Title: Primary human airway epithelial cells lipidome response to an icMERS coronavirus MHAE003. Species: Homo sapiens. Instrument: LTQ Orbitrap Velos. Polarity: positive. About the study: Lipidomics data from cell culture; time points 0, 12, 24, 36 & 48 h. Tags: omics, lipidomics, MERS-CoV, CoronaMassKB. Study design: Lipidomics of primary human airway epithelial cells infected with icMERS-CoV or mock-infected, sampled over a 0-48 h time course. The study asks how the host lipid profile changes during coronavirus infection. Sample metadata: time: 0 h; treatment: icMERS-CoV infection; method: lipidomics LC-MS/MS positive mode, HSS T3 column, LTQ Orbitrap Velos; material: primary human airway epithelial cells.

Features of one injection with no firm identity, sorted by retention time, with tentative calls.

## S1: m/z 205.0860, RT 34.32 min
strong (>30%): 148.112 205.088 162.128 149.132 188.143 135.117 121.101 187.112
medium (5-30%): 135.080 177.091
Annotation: Best ion formula, uncertain: C12H13O3+. May be an in-source fragment.

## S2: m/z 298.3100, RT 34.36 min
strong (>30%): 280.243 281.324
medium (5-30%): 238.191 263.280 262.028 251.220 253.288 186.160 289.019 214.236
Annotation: Best ion formula, uncertain: C19H40NO+.

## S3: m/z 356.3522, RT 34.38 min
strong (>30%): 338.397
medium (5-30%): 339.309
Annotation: Composition C22H46NO2+; not identified further. Some main peaks are unassigned, so the spectrum may be mixed.

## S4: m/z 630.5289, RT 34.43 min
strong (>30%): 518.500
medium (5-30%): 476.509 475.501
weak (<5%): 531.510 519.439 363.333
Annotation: Reads as inorganic or metal-containing ion. A better scan would help confirm this. Estimated probability 0.69.

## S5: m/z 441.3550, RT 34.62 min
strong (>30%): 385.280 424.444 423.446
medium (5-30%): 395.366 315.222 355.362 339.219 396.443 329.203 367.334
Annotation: Best ion formula, uncertain: C24H50NaO5+. This ion alone may not settle the call.

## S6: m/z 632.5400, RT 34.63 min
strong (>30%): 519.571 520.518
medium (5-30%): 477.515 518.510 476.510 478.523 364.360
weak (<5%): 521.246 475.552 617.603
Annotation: Reads as inorganic or metal-containing ion. A better scan would help confirm this. Estimated probability 0.77.

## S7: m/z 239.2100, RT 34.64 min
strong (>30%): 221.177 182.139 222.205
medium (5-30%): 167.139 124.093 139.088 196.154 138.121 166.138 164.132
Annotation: Composition C14H27N2O+; not identified further. A better scan would help confirm this. Some main peaks are unassigned, so the spectrum may be mixed.

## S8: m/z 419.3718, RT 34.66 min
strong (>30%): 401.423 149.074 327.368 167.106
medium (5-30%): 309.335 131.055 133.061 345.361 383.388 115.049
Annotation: Best ion formula, uncertain: C24H51O5+. A better scan would help confirm this. Some main peaks are unassigned, so the spectrum may be mixed.

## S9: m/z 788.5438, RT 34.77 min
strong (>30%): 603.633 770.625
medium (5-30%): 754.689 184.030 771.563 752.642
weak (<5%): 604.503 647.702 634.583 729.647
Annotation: Best ion formula, uncertain: C42H79NO10P+. Some main peaks are unassigned, so the spectrum may be mixed.

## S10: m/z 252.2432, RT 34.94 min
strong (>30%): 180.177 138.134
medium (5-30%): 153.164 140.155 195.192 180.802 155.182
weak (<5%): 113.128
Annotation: Composition C15H30N3+; not identified further. A better scan would help confirm this. Some main peaks are unassigned, so the spectrum may be mixed.

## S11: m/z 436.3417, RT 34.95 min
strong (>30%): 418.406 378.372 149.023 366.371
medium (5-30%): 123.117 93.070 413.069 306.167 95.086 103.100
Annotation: Best ion formula, uncertain: C26H46NO4+. A better scan would help confirm this.

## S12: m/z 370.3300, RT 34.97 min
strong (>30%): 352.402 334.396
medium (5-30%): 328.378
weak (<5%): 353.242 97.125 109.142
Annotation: Composition C22H44NO3+; not identified further. A better scan would help confirm this. Some main peaks are unassigned, so the spectrum may be mixed.

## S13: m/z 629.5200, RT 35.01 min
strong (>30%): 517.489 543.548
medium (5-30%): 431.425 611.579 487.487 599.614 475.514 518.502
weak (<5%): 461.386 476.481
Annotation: Reads as inorganic or metal-containing ion. A better scan would help confirm this. Estimated probability 0.77.

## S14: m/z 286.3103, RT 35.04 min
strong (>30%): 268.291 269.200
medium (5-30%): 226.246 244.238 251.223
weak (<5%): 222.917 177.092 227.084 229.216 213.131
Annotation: Best ion formula, uncertain: C18H40NO+. Some main peaks are unassigned, so the spectrum may be mixed.

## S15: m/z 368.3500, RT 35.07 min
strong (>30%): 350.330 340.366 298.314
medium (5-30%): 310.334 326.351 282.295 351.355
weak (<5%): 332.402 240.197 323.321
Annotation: Best ion formula, uncertain: C23H46NO2+. A better scan would help confirm this. Some main peaks are unassigned, so the spectrum may be mixed.
